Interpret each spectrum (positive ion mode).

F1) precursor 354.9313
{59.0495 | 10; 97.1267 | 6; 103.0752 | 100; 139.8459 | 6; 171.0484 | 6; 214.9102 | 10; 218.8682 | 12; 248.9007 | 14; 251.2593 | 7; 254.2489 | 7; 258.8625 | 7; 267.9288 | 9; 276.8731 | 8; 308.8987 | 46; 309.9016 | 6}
Reads as inorganic or metal-containing ion. (p = 0.80). Retention 6.8 min.

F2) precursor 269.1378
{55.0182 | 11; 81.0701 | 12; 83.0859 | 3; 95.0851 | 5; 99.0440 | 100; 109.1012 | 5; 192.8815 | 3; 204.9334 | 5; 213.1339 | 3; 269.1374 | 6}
Ion formula probably C14H21O5+. This spectrum alone may not be enough to confirm it. (p = 0.57). Retention 6.7 min.
Peaks: m/z 55.0182 C3H3O+ | m/z 81.0701 C6H9+ | m/z 95.0851 C7H11+ | m/z 99.0440 C5H7O2+ | m/z 109.1012 C8H13+ | m/z 269.1374 C14H21O5+ (precursor)

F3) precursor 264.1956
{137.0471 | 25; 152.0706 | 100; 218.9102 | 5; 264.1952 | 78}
Ion formula probably C16H26NO2+. (p = 0.67). Retention 7.9 min.
Peaks: m/z 137.0471 C7H7NO2+• | m/z 152.0706 C8H10NO2+ | m/z 264.1952 C16H26NO2+ (precursor)

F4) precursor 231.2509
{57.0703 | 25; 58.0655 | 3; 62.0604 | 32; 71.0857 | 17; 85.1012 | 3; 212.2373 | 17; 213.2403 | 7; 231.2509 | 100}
Not annotated. Retention 5.8 min.

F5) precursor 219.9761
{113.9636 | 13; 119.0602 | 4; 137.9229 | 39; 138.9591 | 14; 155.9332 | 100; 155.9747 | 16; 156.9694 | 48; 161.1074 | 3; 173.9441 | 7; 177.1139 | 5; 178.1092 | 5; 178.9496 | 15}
Reads as inorganic or metal-containing ion. (p = 0.80). Retention 8.5 min.

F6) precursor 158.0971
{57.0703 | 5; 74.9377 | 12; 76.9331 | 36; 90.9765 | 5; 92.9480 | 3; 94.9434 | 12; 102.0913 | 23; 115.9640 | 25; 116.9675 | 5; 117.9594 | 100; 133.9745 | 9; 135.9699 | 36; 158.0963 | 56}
Reads as inorganic or metal-containing ion. (p = 0.80). Retention 9.2 min.

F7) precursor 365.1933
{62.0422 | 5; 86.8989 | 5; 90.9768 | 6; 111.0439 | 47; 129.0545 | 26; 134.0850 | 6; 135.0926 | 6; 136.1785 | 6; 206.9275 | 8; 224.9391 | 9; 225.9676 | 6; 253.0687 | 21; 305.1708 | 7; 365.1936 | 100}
Ion formula probably C18H30NaO6+. (p = 0.80). Retention 7.7 min.
Peaks: m/z 111.0439 C6H7O2+ | m/z 129.0545 C6H9O3+ | m/z 253.0687 C10H14NaO6+ | m/z 305.1708 C16H26NaO4+ loss of C2H4O2 | m/z 365.1936 C18H30NaO6+ (precursor)
Possible structures for C18H30O6 [M+Na]+ (probability): bis[2-(2-methylprop-1-enoxy)ethyl] hexanedioate, CC(C)=COCCOC(=O)CCCCC(=O)OCCOC=C(C)C: 8% | bis(4-ethenoxybutyl) hexanedioate, C=COCCCCOC(=O)CCCCC(=O)OCCCCOC=C: 5% | not listed: 87%

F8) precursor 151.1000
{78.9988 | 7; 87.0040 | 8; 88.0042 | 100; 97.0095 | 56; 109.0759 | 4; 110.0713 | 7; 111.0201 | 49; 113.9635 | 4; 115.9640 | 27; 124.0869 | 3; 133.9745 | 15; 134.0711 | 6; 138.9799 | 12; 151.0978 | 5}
Unknown. Retention 8.4 min.

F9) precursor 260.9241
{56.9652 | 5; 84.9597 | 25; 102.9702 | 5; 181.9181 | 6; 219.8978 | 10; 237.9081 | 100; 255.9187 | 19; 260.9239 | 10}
Reads as inorganic or metal-containing ion. (p = 0.80). Retention 12.0 min.

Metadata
Source given for the study: food fermentation metagenome
Mass spectrometer: Q Exactive
Preparation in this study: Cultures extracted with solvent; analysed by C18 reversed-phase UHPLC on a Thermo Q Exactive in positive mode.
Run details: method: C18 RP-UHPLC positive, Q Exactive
Dataset: cheese cultures - Jan 2018
Accession: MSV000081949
